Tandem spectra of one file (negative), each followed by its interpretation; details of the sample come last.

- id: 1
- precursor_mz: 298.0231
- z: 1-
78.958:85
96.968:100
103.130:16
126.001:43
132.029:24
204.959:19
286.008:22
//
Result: Reads as inorganic or metal-containing ion. Estimated probability 0.80. Retention time: 526 s. Collision energy 35.

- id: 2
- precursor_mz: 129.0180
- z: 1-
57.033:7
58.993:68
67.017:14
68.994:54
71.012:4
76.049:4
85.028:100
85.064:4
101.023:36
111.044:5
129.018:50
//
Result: Mass differences fit CO to 101.023, CO2 to 85.028. Retention time: 529 s. Collision energy 35.

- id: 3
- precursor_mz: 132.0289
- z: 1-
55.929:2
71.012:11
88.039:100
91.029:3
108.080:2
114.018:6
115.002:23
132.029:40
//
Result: Mass differences fit NH3 to 115.002, CO2 to 88.039. Retention time: 532 s. Collision energy 35.

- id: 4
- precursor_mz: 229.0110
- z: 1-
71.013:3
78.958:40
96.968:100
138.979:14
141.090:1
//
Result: Ion formula C5H10O8P-; adduct and structure open. Another ion of the same compound would help confirm this. Retention time: 536 s. Collision energy 35.

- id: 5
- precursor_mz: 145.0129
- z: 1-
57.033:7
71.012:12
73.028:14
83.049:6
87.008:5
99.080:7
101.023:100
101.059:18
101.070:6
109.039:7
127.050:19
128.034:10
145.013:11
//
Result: Ion formula C5H5O5-; adduct and structure open. Retention time: 536 s. Collision energy 35.

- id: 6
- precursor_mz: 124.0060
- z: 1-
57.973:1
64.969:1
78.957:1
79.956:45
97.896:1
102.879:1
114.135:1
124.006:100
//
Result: Reads as inorganic or metal-containing ion. Estimated probability 0.80. Retention time: 542 s. Collision energy 35.

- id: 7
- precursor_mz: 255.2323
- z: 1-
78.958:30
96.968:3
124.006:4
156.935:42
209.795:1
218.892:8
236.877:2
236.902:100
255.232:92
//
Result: Tentative composition C16H31O2-. Much of the strong signal is not assigned to this ion. The spectrum may be mixed. Retention time: 545 s. Collision energy 35.

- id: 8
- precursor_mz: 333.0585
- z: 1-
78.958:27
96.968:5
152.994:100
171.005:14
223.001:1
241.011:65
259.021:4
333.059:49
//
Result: Ranked ion formulas (unconfirmed): C11H13N2O10- (77% of fragment height). Mass differences fit C6H10O5 to 171.005. Retention time: 546 s. Collision energy 35.

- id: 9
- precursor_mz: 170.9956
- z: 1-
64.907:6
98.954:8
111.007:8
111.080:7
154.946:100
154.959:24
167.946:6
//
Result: Reads as inorganic or metal-containing ion. Estimated probability 0.80. Retention time: 552 s. Collision energy 35.

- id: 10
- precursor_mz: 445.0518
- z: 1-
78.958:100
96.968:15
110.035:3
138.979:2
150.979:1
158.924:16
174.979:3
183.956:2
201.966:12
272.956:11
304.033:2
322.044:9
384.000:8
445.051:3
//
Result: [M-H]- of C11H20N4O11P2, probably Cdp-ethanolamine, NCCOP(=O)(O)OP(=O)(O)OCC1OC(n2ccc(N)nc2=O)C(O)C1O. Retention time: 555 s. Collision energy 35.

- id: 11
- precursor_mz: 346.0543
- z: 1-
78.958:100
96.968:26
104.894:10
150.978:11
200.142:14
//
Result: Likely formula C10H14N5O7P ([M-H]-, ion C10H13N5O7P-). Retention time: 556 s. Collision energy 35.

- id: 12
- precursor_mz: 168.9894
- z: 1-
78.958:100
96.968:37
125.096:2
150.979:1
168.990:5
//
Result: Ion formula C3H6O6P-; adduct and structure open. Retention time: 562 s. Collision energy 35.

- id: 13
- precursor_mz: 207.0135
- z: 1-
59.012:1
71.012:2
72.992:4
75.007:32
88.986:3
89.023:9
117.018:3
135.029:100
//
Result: Ion formula C6H7O8-; adduct and structure open. This scan alone may not settle the call. Retention time: 566 s. Collision energy 35.

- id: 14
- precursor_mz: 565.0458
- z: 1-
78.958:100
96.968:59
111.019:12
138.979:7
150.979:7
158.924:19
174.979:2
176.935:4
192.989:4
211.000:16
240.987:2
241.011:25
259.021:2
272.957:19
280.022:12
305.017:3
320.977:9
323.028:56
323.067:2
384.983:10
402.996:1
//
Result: Ion formula C15H23N2O17P2-; adduct and structure open. This scan alone may not settle the call. Retention time: 569 s. Collision energy 35.

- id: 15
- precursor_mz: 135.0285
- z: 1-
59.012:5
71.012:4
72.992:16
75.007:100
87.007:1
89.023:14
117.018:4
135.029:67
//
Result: Ion formula C4H7O5-; adduct and structure open. Retention time: 572 s. Collision energy 35.

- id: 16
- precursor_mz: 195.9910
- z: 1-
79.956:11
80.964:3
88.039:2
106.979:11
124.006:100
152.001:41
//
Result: Likely formula C4H7NO6S ([M-H]-, ion C4H6NO6S-). Retention time: 578 s. Collision energy 35.

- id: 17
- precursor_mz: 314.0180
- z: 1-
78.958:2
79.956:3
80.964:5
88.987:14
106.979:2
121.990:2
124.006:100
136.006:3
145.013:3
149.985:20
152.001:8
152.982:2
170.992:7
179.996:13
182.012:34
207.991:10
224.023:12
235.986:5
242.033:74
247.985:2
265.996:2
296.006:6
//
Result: Ion formula C8H12NO10S-; adduct and structure open. Retention time: 578 s. Collision energy 35.

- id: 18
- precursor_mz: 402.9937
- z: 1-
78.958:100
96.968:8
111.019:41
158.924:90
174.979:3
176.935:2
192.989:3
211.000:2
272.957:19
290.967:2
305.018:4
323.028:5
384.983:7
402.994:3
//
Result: [M-H]- of C9H14N2O12P2, probably Uridine 5'-diphosphate, O=c1ccn(C2OC(COP(=O)(O)OP(=O)(O)O)C(O)C2O)c(=O)[nH]1. Retention time: 581 s. Collision energy 35.

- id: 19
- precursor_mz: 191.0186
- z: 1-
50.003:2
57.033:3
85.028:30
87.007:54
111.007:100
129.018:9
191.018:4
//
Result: Ion formula C6H7O7-; adduct and structure open. This scan alone may not settle the call. Retention time: 582 s. Collision energy 35.

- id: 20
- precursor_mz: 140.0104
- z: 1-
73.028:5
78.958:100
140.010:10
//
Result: Tentatively Ethanolamine phosphate, NCCOP(=O)(O)O (C2H8NO4P, [M-H]-). Retention time: 585 s. Collision energy 35.

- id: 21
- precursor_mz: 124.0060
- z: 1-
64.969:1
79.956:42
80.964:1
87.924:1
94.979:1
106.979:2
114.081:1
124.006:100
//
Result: Reads as inorganic or metal-containing ion. Estimated probability 0.80. Retention time: 588 s. Collision energy 35.

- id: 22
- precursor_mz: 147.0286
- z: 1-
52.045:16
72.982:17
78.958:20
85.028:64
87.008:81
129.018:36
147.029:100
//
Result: Ion formula C5H7O5-; adduct and structure open. This scan alone may not settle the call. Retention time: 591 s. Collision energy 35.

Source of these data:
Species: Mus musculus
MS platform: Thermo Q Exactive Orbitrap
Material: placenta
Genotype: wild type
Method: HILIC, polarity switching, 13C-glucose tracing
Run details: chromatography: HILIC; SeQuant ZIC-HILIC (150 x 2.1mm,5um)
Project: Atlas of fetal metabolism during mid-to-late gestation and diabetic pregnancy. Dynamic Labelling experiment.
